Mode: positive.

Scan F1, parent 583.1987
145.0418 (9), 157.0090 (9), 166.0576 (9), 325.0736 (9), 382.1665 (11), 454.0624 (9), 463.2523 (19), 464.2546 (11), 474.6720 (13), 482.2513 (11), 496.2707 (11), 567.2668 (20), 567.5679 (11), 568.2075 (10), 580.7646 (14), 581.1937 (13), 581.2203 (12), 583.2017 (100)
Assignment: Best ion formula, uncertain: C26H32N4NaO10+. This ion alone may not settle the call. Retention time: 2.5 min.
Peak assignments: 166.0576 = C5H9N3NaO2+; 583.2017 = precursor

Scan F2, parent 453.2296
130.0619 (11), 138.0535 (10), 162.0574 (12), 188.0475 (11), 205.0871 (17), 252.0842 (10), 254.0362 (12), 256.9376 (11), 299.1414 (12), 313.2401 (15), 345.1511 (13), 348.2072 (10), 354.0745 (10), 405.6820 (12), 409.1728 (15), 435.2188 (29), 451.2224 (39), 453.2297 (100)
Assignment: Best ion formula, uncertain: C19H34N4NaO7+. This ion alone may not settle the call. Retention time: 2.5 min.
Peak assignments: 254.0362 = C7H9N3NaO6+; 299.1414 = C13H24NaO6+; 435.2188 = C19H32N4NaO6+ loss of H2O

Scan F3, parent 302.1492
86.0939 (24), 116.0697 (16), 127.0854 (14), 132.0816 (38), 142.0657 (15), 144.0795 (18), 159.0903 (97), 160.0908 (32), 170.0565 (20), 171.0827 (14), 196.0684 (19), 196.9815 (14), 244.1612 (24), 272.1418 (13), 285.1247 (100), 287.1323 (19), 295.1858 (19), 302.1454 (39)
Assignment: Tentatively trp-pro, NC(Cc1c[nH]c2ccccc12)C(=O)N1CCCC1C(=O)O or a related isomer (C16H19N3O3, [M+H]+). Class: Carboxylic acids and derivatives. Retention time: 2.5 min.
Candidates for C16H19N3O3 [M+H]+, with the chance of each: trp-pro, NC(Cc1c[nH]c2ccccc12)C(=O)N1CCCC1C(=O)O 59%; NC(Cc1cc2ccccc2[nH]1)C(=O)N1CCCC1C(=O)O 5%; COC(=O)C1(NC(=O)C(N)Cc2c[nH]c3ccccc23)CC1 3%; other 33%
Peak assignments: 116.0697 = C5H10NO2+; 127.0854 = C6H11N2O+; 132.0816 = C9H10N+; 142.0657 = C10H8N+; 144.0795 = C10H10N+; 159.0903 = C10H11N2+; 170.0565 = C6H8N3O3+; 196.0684 = C8H10N3O3+; 285.1247 = C16H17N2O3+ loss of NH3; 302.1454 = precursor

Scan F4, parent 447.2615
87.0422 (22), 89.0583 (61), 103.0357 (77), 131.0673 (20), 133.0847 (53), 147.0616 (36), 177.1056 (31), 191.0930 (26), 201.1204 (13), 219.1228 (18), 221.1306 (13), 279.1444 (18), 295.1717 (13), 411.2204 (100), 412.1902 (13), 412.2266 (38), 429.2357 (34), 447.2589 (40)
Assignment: Small ions: 89.0583 C4H9O2+, 87.0422 C4H7O2+. Possible markers: 89.0583 (polyethylene glycol unit). No formula scored well. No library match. Retention time: 2.6 min.

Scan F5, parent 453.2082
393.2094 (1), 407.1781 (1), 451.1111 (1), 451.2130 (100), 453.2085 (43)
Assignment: Ion formula C18H38KO10+; adduct and structure open. This ion alone may not settle the call. Some main peaks are unassigned, so the spectrum may be mixed. Retention time: 2.6 min.

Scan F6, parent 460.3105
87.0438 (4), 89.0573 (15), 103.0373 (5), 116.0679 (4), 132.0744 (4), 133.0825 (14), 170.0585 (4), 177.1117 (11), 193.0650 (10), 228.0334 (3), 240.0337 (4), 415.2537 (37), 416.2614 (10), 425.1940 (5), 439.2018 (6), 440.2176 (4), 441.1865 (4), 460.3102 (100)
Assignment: Mass differences fit C2H7N to 415.2537. Small ions: 103.0373 C4H7O3+, 87.0438 C4H7O2+. No formula scored well. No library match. Retention time: 2.6 min.

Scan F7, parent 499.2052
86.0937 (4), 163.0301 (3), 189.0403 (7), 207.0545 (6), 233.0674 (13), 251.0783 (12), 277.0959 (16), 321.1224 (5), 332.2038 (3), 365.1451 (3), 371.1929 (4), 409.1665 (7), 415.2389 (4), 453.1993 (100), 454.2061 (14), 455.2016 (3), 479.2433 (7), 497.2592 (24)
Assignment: Mass differences fit CH2O2 to 453.1993. Tentative formulas, best first: C26H31N2O8+ (80% of fragment height); C30H31N2O3S+ (84% of fragment height). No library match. Retention time: 2.6 min.

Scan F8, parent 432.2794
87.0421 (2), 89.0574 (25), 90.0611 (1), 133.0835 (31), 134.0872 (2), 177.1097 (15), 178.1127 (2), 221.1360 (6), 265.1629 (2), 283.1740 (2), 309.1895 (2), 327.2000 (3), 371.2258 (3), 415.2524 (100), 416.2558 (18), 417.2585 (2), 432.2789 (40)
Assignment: Likely Nonaethylene glycol, OCCOCCOCCOCCOCCOCCOCCOCCOCCO (C18H38O10, [M+NH4]+). Class: Organooxygen compounds. Retention time: 2.6 min.
Candidates for C18H38O10 [M+NH4]+, with the chance of each: Nonaethylene glycol, OCCOCCOCCOCCOCCOCCOCCOCCOCCO 87%; other 13%
Peak assignments: 89.0574 = C4H9O2+ from *CCOCCO; 177.1097 = C8H17O4+ from *CCOCCOCCOCCO; 221.1360 = C10H21O5+ from *CCOCCOCCOCCOCCO; 415.2524 = C18H39O10+ loss of NH3; 432.2789 = precursor

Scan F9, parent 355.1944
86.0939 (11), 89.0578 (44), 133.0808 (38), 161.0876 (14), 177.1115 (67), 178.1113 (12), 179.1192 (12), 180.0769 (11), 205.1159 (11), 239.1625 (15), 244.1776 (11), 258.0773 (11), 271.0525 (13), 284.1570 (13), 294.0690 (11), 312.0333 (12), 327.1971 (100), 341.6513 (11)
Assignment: Ion C15H31O9+, likely [M+H]+ of C15H30O9; structure open. This scan alone may not settle the call. Retention time: 2.6 min.
Candidates for C15H30O9 [M+H]+, with the chance of each: O=C(O)CCOCCOCCOCCOCCOCCOCCO 24%; COC(=O)COCCOCCOCCOCCOCCOCCO 8%; COCC(=O)OCCOCCOCCOCCOCCOCCO 4%; other 64%
Peak assignments: 89.0578 = C4H9O2+; 177.1115 = C8H17O4+; 239.1625 = C14H23O3+; 327.1971 = C14H31O8+ loss of CO

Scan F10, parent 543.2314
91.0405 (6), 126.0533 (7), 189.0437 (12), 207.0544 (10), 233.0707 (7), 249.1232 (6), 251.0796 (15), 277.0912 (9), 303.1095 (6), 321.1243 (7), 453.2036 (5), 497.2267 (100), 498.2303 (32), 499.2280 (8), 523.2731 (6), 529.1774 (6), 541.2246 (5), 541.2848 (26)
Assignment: Mass differences fit CH2O2 to 497.2267. Tentative formulas, best first: C28H35N2O9+ (81% of fragment height). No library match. Retention time: 2.7 min.

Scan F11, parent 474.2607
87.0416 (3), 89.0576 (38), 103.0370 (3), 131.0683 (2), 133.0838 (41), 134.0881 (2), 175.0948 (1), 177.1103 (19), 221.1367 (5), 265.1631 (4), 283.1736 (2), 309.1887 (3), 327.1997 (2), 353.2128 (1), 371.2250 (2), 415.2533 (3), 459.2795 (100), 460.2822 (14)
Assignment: Best ion formula, uncertain: C25H36N3O6+. This ion alone may not settle the call. Some main peaks are unassigned, so the spectrum may be mixed. Retention time: 2.7 min.

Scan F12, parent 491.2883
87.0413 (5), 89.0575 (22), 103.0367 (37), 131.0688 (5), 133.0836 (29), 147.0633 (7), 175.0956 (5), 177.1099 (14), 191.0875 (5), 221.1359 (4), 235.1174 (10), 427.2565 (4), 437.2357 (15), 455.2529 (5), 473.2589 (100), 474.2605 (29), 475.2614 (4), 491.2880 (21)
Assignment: Best ion formula, uncertain: C28H44O5P+. This spectrum alone may not be enough to confirm it. Some main peaks are unassigned, so the spectrum may be mixed. Retention time: 2.7 min.

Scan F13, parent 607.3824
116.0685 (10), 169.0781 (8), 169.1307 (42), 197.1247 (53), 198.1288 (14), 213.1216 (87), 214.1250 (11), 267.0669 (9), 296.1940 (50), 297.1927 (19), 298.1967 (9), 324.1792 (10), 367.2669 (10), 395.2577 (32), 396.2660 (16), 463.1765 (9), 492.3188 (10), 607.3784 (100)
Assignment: Tentatively CC(C)C(NC(=O)C1CCCN1)C(=O)NC(C(=O)NC(C(=O)N1CCCC1C(=O)N1CCCC1C(=O)O)C(C)C)C(C)C or a related isomer (C30H50N6O7, [M+H]+). Class: Polypeptides. Retention time: 2.7 min.
Candidates for C30H50N6O7 [M+H]+, with the chance of each: CC(C)C(NC(=O)C1CCCN1)C(=O)NC(C(=O)NC(C(=O)N1CCCC1C(=O)N1CCCC1C(=O)O)C(C)C)C(C)C 59%; CC(C)C(N)C(=O)N1CCCC1C(=O)NC(C(=O)NC(C(=O)N1CCCC1C(=O)N1CCCC1C(=O)O)C(C)C)C(C)C (in silico) 4%; other 37%
Peak assignments: 197.1247 = C5H17N4O4+; 213.1216 = C10H17N2O3+; 492.3188 = C25H42N5O5+; 607.3784 = precursor

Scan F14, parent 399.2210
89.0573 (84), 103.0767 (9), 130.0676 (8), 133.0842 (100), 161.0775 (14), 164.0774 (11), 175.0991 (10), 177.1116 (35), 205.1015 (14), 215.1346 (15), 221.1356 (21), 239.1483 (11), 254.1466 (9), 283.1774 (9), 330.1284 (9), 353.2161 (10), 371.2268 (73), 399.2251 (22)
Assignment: Ion C17H35O10+, likely [M+H]+ of C17H34O10; structure open. Retention time: 2.7 min.
Candidates for C17H34O10 [M+H]+, with the chance of each: O=C(O)CCOCCOCCOCCOCCOCCOCCOCCO 43%; COC(=O)COCCOCCOCCOCCOCCOCCOCCO 5%; other 52%
Peak assignments: 89.0573 = C4H9O2+; 103.0767 = C5H11O2+; 177.1116 = C8H17O4+; 205.1015 = C16H13+; 221.1356 = C10H21O5+; 239.1483 = C10H23O6+; 353.2161 = C16H33O8+ loss of CH2O2; 371.2268 = C16H35O9+ loss of CO; 399.2251 = precursor

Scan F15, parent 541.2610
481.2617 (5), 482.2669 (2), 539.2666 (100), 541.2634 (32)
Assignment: Best ion formula, uncertain: C22H46KO12+. This ion alone may not settle the call. Some main peaks are unassigned, so the spectrum may be mixed. Retention time: 2.8 min.

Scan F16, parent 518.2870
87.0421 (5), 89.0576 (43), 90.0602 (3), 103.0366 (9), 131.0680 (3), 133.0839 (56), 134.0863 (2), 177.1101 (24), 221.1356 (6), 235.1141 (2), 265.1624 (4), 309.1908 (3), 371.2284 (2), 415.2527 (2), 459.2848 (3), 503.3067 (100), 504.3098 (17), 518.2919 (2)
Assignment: Small ions: 103.0366 C4H7O3+, 89.0576 C4H9O2+, 87.0421 C4H7O2+. Possible markers: 89.0576 (polyethylene glycol unit). No formula scored well. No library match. Retention time: 2.8 min.

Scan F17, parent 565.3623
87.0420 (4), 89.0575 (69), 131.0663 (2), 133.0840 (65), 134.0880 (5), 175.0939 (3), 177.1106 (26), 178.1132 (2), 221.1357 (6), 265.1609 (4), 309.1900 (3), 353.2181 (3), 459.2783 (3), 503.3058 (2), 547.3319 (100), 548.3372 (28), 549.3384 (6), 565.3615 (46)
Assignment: Small ions: 89.0575 C4H9O2+. Possible markers: 89.0575 (polyethylene glycol unit). Tentative formulas, best first: C27H53N2O10+ (92% of fragment height). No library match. Retention time: 2.8 min.

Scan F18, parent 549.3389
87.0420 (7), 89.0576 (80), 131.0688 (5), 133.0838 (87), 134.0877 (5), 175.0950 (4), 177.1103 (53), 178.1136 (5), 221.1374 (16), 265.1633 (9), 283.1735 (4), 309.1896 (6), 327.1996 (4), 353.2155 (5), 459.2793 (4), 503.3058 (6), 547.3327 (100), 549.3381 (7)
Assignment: Small ions: 89.0576 C4H9O2+, 87.0420 C4H7O2+. Possible markers: 89.0576 (polyethylene glycol unit). No formula scored well. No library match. Retention time: 2.9 min.

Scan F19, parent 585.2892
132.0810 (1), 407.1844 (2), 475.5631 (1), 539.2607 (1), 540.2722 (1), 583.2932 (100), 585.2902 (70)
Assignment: Best ion formula, uncertain: C24H50KO13+. This scan alone may not settle the call. Some main peaks are unassigned, so the spectrum may be mixed. Retention time: 2.9 min.

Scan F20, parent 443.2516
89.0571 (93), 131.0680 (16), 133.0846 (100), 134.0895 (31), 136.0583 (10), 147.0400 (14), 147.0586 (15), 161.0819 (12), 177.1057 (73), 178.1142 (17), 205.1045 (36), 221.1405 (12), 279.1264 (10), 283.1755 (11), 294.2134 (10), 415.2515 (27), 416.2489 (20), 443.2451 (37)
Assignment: Best ion formula, uncertain: C19H39O11+. This scan alone may not settle the call. Retention time: 2.9 min.

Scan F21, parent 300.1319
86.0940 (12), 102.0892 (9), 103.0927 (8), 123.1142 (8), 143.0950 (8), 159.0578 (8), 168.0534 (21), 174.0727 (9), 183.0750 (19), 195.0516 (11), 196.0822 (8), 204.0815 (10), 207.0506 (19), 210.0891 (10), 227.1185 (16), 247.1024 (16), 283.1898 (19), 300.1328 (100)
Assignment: Best ion formula, uncertain: C11H19ClN7O+. This scan alone may not settle the call. Retention time: 2.9 min.

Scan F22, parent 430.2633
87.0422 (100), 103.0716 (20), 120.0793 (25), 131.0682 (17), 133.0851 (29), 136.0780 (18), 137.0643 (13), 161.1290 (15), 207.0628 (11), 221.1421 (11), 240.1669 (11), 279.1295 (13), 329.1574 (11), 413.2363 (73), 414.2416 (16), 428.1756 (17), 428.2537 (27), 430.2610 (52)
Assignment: Ion formula C18H40NO10+; adduct and structure open. This scan alone may not settle the call. Retention time: 2.9 min.
Peak assignments: 87.0422 = C4H7O2+; 131.0682 = C6H11O3+; 207.0628 = C11H11O4+; 413.2363 = C18H37O10+ loss of NH3; 430.2610 = precursor

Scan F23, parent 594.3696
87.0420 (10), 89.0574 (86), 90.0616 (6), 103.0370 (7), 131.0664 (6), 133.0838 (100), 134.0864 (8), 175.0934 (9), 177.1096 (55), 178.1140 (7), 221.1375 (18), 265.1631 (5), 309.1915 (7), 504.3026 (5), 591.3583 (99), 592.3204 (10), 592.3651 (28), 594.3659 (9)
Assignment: Ion C25H56NO14+, likely [M+NH4]+ of C25H52O14; structure open. Retention time: 2.9 min.
Candidates for C25H52O14 [M+NH4]+, with the chance of each: OCCOCCOCCOCCOCCOCCOCCOCCOCCOCCOCCOCCOCO (in silico) 8%; OCCOCCOCCOCCOCCOCCOCCOCCOCCOCCOCCOCC(O)CO (in silico) 5%; other 87%
Peak assignments: 87.0420 = C4H7O2+; 89.0574 = C4H9O2+; 103.0370 = C4H7O3+; 177.1096 = C8H17O4+; 221.1375 = C10H21O5+; 265.1631 = C12H25O6+; 504.3026 = C21H46NO12+ loss of C4H10O2; 594.3659 = precursor

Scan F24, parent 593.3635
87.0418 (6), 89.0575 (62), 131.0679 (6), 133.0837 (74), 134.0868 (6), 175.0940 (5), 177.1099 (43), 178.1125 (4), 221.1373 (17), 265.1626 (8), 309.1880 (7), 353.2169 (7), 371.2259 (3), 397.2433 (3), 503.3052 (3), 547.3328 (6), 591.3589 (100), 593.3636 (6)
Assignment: Small ions: 89.0575 C4H9O2+, 87.0418 C4H7O2+. Possible markers: 89.0575 (polyethylene glycol unit). No formula scored well. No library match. Retention time: 3.0 min.

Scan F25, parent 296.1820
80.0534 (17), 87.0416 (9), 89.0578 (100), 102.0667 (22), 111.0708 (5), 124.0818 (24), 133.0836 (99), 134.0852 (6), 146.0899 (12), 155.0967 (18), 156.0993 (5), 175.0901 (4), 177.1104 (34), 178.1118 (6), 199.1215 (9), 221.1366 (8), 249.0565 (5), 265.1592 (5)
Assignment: Small ions: 146.0899 C5H12N3O2+, 89.0578 C4H9O2+. Possible markers: 89.0578 (polyethylene glycol unit). Tentative formulas, best first: C16H26NO4+ (50% of fragment height). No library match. Retention time: 3.0 min.

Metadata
Organism or sample type: Homo sapiens
MS platform: maXis impact HD
Study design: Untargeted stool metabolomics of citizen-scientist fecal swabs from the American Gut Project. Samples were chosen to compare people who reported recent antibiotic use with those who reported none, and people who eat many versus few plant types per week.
Material: stool (fecal swab)
Method: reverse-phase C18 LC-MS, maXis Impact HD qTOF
Extract: 90% ethanol-water
Data set: American Gut Phase 1 - Metabolomics
Accession: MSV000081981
